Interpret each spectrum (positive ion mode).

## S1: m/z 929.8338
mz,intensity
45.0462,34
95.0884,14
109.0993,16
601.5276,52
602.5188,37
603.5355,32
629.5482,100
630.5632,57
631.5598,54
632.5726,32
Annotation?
Ion formula C59H110NO6+; adduct and structure open. Class: Glycerolipids. What was isolated is the M+1 isotope of that ion. Confidence 0.93. Elutes at 10.9 min.

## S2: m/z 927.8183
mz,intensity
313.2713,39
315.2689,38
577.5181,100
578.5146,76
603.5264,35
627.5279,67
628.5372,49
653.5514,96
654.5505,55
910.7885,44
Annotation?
Ion formula C59H108NO6+; adduct and structure open. What was isolated is the M+1 isotope of that ion. Elutes at 10.7 min.

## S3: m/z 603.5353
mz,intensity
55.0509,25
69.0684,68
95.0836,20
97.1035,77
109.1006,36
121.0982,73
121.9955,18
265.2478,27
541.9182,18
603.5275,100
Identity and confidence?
Not annotated. Elutes at 10.9 min.

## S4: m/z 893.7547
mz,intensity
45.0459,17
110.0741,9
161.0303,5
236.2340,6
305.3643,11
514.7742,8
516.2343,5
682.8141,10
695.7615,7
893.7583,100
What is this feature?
Tentative composition C56H102NaO6+. Another ion of the same compound would help confirm this. Elutes at 10.8 min.

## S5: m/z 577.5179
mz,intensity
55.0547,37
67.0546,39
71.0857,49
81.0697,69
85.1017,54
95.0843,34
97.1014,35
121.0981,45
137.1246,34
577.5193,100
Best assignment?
Tentative composition C37H69O4+. Elutes at 10.9 min.

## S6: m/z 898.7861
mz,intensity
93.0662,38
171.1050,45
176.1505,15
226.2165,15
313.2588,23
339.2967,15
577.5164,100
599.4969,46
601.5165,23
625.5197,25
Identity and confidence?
Tentative composition C57H104NO6+. Elutes at 10.6 min.

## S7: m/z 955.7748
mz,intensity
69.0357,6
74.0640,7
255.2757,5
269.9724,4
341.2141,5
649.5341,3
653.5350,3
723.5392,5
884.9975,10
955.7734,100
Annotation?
Ion formula C61H104NaO6+; adduct and structure open. Another ion of the same compound would help confirm this. Elutes at 10.4 min.

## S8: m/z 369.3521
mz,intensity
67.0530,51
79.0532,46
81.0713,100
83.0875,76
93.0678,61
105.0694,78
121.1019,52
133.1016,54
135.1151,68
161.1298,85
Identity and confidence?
Ion formula C27H45+; adduct and structure open. Some main peaks are unassigned, so the spectrum may be mixed. Elutes at 10.5 min.

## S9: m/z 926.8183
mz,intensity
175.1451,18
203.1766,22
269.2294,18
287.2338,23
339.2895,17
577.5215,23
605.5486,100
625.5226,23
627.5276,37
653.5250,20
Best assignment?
Ion formula C59H108NO6+; adduct and structure open. Elutes at 10.8 min.

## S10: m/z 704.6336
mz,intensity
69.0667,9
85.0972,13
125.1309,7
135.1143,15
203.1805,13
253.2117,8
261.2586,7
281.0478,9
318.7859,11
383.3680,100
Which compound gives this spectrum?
C48H82NO2+; most likely C48H78O2 as [M+NH4]+. No structure assigned. Elutes at 10.4 min.

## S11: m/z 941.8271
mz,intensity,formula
59.0612,100,C2H7N2+
60.0811,13,C3H10N+
392.3347,8,C21H46NO5+
524.5822,9,
568.4289,9,
678.3646,8,
795.9678,10,
827.3373,8,
831.9362,9,
898.6855,10,
Annotation?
Tentative composition C59H109N2O6+. Another ion of the same compound would help confirm this. Confidence 0.80. Elutes at 10.7 min.

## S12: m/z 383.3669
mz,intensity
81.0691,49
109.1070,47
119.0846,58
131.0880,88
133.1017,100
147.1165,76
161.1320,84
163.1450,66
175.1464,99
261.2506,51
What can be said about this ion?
Tentative composition C28H47+. Some main peaks are unassigned, so the spectrum may be mixed. Elutes at 10.4 min.

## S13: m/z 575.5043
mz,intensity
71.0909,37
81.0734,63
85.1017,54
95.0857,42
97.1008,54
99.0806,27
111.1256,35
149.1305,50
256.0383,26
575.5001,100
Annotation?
Tentative composition C37H67O4+. Some main peaks are unassigned, so the spectrum may be mixed. Elutes at 10.6 min.

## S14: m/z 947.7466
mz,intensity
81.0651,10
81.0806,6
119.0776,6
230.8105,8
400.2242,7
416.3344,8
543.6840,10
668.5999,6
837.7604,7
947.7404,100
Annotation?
Ion formula C59H104KO6+; adduct and structure open. Another ion of the same compound would help confirm this. Elutes at 10.7 min.

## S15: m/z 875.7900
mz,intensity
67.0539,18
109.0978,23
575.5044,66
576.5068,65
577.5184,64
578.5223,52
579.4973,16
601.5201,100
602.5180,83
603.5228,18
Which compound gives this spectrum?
Tentative composition C55H104NO6+. What was isolated is the M+1 isotope of that ion. Elutes at 10.7 min.

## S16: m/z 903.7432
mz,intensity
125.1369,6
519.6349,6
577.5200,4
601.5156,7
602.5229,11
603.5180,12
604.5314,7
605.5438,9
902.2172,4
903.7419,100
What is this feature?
Ion formula C57H100NaO6+; adduct and structure open. Another ion of the same compound would help confirm this. Elutes at 10.5 min.

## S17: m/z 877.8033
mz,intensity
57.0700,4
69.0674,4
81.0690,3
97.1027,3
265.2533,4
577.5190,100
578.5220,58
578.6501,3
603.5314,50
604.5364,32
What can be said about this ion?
Tentative composition C55H106NO6+. Elutes at 10.8 min.

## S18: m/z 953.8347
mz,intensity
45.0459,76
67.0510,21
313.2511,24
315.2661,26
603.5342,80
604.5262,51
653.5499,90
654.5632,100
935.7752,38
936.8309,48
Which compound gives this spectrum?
Ion formula C61H110NO6+; adduct and structure open. Class: Glycerolipids. What was isolated is the M+1 isotope of that ion. Confidence 0.92. Elutes at 10.7 min.

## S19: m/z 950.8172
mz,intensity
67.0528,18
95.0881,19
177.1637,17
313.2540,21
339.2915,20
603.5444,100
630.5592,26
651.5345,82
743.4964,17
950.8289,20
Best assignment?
Ion formula C61H108NO6+; adduct and structure open. Elutes at 10.6 min.

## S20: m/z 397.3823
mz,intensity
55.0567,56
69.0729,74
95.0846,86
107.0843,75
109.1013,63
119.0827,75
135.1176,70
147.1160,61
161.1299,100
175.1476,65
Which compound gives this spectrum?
Tentative composition C29H49+. Some main peaks are unassigned, so the spectrum may be mixed. Elutes at 10.6 min.

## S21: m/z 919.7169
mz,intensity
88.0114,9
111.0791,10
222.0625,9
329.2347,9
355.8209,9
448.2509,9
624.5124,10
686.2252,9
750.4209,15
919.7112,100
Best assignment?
Ion formula C57H100KO6+; adduct and structure open. Another ion of the same compound would help confirm this. Elutes at 10.4 min.

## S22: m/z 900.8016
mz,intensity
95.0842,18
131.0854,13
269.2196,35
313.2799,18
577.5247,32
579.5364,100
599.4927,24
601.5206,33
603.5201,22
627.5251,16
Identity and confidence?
Ion formula C57H106NO6+; adduct and structure open. Elutes at 10.8 min.

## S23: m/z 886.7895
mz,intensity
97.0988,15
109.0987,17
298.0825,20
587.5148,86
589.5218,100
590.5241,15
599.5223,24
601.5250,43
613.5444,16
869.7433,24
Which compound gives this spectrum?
Tentative composition C56H104NO6+. This scan alone may not settle the call. Elutes at 10.4 min.

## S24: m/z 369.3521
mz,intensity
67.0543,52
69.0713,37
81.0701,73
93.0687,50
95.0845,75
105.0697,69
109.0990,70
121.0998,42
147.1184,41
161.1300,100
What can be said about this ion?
Unassigned. Elutes at 10.9 min.

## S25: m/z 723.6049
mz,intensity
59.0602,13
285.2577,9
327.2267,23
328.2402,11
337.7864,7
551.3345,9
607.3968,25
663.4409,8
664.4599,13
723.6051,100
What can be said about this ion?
Ion formula C49H80NaO2+; adduct and structure open. Another ion of the same compound would help confirm this. Elutes at 10.6 min.

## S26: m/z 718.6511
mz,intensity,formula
85.1001,7,C6H13+
95.0858,12,C7H11+
111.1133,6,
147.1165,14,C11H15+
161.1284,12,
165.1656,17,
243.2106,13,C18H27+
273.2467,6,
397.3809,100,C29H49+
397.4898,6,
Annotation?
[M+NH4]+ of C49H80O2; probably SE 29:1/20:4, CCCCCC=CCC=CCC=CCC=CCCCC(=O)OC1CCC2(C)C(=CCC3C2CCC2(C)C(C(C)CCC(CC)C(C)C)CCC32)C1 or a near isomer. Class: Steroids and steroid derivatives. Confidence 0.75. Elutes at 10.6 min.

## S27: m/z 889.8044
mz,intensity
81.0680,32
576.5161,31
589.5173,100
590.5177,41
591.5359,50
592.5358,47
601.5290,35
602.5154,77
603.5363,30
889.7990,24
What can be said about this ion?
Tentative composition C56H106NO6+. What was isolated is the M+1 isotope of that ion. Elutes at 10.7 min.

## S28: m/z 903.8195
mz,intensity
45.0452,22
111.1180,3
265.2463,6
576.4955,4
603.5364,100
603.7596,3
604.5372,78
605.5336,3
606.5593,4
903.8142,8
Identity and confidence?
Tentative composition C57H108NO6+. What was isolated is the M+1 isotope of that ion. Elutes at 10.9 min.

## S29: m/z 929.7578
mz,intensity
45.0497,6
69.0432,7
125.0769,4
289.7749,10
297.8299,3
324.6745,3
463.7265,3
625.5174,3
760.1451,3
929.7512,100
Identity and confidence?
Ion formula C59H102NaO6+; adduct and structure open. Another ion of the same compound would help confirm this. Elutes at 10.5 min.

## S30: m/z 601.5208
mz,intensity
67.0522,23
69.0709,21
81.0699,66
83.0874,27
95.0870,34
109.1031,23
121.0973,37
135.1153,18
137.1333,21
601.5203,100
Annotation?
Unknown. Elutes at 10.6 min.

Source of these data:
Organism or sample type: Rattus norvegicus
This injection: treatment: whole grain + resistant starch; group: pooled sample per diet group; material: plasma; method: lipidomics CSH MS/MS positive
Study: Metabolomics Workbench ST000343 - GNPS - Modification of metabolites by gut microbiota in response to diet
